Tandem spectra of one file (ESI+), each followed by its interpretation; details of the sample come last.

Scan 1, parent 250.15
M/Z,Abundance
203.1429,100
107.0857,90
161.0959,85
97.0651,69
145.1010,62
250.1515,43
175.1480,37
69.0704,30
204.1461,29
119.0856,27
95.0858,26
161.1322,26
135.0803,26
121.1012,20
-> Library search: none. No formula scored well. Retention 2.3 min.

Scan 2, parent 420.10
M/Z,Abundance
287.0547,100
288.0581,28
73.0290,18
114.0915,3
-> The ion is C20H19O10+. Class: Flavonoids. The selected precursor is its M+1 isotope peak. Retention 2.3 min.

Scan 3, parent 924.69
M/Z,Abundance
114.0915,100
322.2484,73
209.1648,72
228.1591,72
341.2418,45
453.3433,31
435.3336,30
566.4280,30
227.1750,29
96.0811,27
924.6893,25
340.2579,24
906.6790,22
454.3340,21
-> Best ion formula, uncertain: C48H91N8O9+. The selected precursor is its M+1 isotope peak. Retention 2.3 min.

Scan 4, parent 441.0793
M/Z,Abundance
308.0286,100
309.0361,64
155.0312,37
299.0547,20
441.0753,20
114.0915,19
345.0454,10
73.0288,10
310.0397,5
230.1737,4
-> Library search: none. No formula scored well. Low-mass fragments fit 114.0915 C6H12NO+, 73.0288 C3H5O2+. Retention 2.3 min.

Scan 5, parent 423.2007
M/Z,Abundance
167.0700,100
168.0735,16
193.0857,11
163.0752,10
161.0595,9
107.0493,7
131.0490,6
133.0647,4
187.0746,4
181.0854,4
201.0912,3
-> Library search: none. No formula scored well. Low-mass fragments fit 131.0490 C9H7O+, 107.0493 C7H7O+. Retention 2.3 min.

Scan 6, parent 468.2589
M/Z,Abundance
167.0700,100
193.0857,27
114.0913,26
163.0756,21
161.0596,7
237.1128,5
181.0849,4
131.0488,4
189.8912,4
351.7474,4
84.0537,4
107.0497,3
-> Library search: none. No formula scored well. Low-mass fragments fit 114.0913 C6H12NO+. Retention 2.4 min.

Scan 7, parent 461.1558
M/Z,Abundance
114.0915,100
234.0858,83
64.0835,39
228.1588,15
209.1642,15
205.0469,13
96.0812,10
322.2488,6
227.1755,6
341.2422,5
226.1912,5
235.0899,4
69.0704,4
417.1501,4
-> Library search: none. No formula scored well. Low-mass fragments fit 114.0915 C6H12NO+, 96.0812 C6H10N+. Retention 2.4 min.

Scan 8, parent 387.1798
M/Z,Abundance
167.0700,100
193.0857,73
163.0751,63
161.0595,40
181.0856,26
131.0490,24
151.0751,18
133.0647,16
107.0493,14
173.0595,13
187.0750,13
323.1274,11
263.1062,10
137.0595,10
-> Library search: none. No formula scored well. Low-mass fragments fit 107.0493 C7H7O+. Retention 2.4 min.

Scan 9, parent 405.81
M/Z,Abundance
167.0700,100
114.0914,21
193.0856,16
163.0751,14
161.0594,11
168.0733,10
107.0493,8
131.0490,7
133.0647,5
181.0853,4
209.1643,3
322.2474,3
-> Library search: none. No formula scored well. Low-mass fragments fit 114.0914 C6H12NO+, 107.0493 C7H7O+. Retention 2.4 min.

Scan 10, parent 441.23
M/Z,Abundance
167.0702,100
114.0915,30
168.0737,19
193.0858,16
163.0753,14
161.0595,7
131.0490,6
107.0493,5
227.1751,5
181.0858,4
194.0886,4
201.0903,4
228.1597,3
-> Best ion formula, uncertain: C22H34NO8+. The selected precursor is its M+1 isotope peak. Retention 2.4 min.

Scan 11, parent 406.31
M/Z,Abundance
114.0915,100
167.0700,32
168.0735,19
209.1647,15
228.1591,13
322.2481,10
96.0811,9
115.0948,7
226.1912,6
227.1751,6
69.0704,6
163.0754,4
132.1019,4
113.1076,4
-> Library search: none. No formula scored well. Low-mass fragments fit 114.0915 C6H12NO+, 96.0811 C6H10N+. Retention 2.4 min.

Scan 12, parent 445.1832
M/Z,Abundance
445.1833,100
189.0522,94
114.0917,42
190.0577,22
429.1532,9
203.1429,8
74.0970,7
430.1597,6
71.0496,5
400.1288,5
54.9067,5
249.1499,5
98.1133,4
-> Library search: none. No formula scored well. Low-mass fragments fit 114.0917 C6H12NO+, 71.0496 C4H7O+. Retention 2.4 min.

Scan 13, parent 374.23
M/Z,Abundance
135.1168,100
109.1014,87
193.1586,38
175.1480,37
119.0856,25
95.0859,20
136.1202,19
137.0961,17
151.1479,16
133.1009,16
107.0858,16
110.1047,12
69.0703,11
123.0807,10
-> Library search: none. No formula scored well. Low-mass fragments fit 151.1479 C11H19+, 137.0961 C9H13O+, 135.1168 C10H15+, 133.1009 C10H13+, 123.0807 C8H11O+, 119.0856 C9H11+, 109.1014 C8H13+, 107.0858 C8H11+, 95.0859 C7H11+, 69.0703 C5H9+. Retention 2.4 min.

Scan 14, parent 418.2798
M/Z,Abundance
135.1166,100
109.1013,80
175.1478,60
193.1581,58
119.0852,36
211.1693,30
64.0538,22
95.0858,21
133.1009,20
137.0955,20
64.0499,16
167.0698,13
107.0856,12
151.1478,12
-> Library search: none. No formula scored well. Low-mass fragments fit 151.1478 C11H19+, 135.1166 C10H15+, 133.1009 C10H13+, 119.0852 C9H11+, 109.1013 C8H13+, 107.0856 C8H11+, 95.0858 C7H11+. Retention 2.4 min.

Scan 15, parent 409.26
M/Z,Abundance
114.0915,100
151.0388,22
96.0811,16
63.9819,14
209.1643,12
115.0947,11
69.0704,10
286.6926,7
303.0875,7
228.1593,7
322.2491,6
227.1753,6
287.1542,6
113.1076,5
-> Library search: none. No formula scored well. Low-mass fragments fit 151.0388 C8H7O3+, 114.0915 C6H12NO+, 113.1076 C6H13N2+, 96.0811 C6H10N+. Retention 2.4 min.

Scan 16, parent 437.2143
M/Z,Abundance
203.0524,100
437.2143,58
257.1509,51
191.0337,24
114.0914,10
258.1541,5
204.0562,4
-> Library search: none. No formula scored well. Low-mass fragments fit 114.0914 C6H12NO+. Retention 2.5 min.

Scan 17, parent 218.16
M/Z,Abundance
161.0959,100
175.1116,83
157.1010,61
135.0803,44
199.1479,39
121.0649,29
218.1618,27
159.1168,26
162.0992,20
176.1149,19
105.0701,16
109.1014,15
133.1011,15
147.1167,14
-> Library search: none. No formula scored well. Retention 2.5 min.

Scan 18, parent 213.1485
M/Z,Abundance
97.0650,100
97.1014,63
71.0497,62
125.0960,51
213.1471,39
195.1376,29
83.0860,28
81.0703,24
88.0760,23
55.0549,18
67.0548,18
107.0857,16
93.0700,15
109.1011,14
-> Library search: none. No formula scored well. Low-mass fragments fit 125.0960 C8H13O+, 109.1011 C8H13+, 107.0857 C8H11+, 97.1014 C7H13+, 97.0650 C6H9O+, 93.0700 C7H9+, 83.0860 C6H11+, 81.0703 C6H9+, 71.0497 C4H7O+. Retention 2.6 min.

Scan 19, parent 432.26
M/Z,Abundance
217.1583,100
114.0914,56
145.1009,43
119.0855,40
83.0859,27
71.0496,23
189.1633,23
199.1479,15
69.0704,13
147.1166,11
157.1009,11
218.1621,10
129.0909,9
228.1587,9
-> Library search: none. No formula scored well. Low-mass fragments fit 157.1009 C12H13+, 147.1166 C11H15+, 145.1009 C11H13+, 129.0909 C7H13O2+, 119.0855 C9H11+, 114.0914 C6H12NO+, 83.0859 C6H11+, 71.0496 C4H7O+. Retention 2.6 min.

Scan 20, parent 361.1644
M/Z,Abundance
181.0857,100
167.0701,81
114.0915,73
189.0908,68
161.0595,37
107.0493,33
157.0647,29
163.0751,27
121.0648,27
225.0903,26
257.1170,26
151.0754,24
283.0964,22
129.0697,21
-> Possibly a dimer of the ion at 181.0857. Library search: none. No formula scored well. Low-mass fragments fit 151.0754 C9H11O2+, 129.0697 C10H9+, 121.0648 C8H9O+, 114.0915 C6H12NO+, 107.0493 C7H7O+. Retention 2.6 min.

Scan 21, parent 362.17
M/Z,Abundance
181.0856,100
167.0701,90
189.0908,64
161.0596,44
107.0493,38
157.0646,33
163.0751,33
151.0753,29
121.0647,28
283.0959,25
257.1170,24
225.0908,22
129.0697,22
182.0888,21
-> Likely calcium adduct ion: CaC12H31N2O6Na+. Retention 2.6 min.

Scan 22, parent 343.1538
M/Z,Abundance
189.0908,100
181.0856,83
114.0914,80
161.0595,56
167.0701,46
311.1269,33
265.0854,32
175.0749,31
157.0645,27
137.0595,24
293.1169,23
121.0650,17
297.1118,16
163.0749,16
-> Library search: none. No formula scored well. Low-mass fragments fit 157.0645 C11H9O+, 121.0650 C8H9O+, 114.0914 C6H12NO+. Retention 2.6 min.

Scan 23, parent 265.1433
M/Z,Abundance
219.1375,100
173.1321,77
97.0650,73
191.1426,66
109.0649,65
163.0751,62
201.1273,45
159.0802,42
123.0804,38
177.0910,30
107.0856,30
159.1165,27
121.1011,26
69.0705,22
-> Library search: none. No formula scored well. Low-mass fragments fit 173.1321 C13H17+, 159.1165 C12H15+, 159.0802 C11H11O+, 123.0804 C8H11O+, 109.0649 C7H9O+, 107.0856 C8H11+, 97.0650 C6H9O+. Retention 2.7 min.

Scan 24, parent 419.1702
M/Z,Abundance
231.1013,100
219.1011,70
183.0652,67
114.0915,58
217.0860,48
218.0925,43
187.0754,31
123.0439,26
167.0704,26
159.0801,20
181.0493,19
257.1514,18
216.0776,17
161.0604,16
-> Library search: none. No formula scored well. Low-mass fragments fit 167.0704 C9H11O3+, 159.0801 C11H11O+, 123.0439 C7H7O2+, 114.0915 C6H12NO+. Retention 2.7 min.

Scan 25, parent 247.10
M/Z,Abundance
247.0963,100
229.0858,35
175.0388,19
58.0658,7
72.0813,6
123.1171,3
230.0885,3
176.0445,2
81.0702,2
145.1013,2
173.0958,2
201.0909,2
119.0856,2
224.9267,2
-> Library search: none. No formula scored well. Low-mass fragments fit 145.1013 C11H13+, 123.1171 C9H15+, 81.0702 C6H9+. Retention 2.7 min.

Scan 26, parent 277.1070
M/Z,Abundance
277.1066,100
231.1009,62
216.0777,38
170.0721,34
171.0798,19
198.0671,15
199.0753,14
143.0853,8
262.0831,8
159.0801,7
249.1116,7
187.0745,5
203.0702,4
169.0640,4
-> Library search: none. No formula scored well. Low-mass fragments fit 159.0801 C11H11O+, 143.0853 C11H11+. Retention 2.8 min.

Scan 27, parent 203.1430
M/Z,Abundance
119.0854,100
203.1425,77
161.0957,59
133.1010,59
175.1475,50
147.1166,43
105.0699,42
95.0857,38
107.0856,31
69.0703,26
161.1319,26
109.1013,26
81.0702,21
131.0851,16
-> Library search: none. No formula scored well. Low-mass fragments fit 161.0957 C11H13O+, 147.1166 C11H15+, 133.1010 C10H13+, 119.0854 C9H11+, 109.1013 C8H13+, 107.0856 C8H11+, 105.0699 C8H9+, 95.0857 C7H11+, 81.0702 C6H9+, 69.0703 C5H9+. Retention 2.8 min.

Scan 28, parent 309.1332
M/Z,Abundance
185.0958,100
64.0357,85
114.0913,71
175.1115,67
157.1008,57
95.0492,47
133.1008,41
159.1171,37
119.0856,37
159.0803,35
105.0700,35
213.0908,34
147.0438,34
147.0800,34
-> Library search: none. No formula scored well. Low-mass fragments fit 159.1171 C12H15+, 133.1008 C10H13+, 119.0856 C9H11+, 114.0913 C6H12NO+, 105.0700 C8H9+, 95.0492 C6H7O+. Retention 2.8 min.

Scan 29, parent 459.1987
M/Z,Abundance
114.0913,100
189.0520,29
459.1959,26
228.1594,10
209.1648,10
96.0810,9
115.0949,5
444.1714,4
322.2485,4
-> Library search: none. No formula scored well. Low-mass fragments fit 114.0913 C6H12NO+, 96.0810 C6H10N+. Retention 2.8 min.

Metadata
Species: Euphorbiaceae
Acquired on: Q-Exactive Plus
Preparation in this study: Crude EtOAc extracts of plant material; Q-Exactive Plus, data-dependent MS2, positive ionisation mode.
Setting: New Caledonia
Extract: ethyl acetate
Material: plant crude extract
Method: Q-Exactive Plus, ddMS2, positive mode
Dataset: New Caledonian Euphorbiaceae part1
Tags: euphorbiaceae, new-caledonia
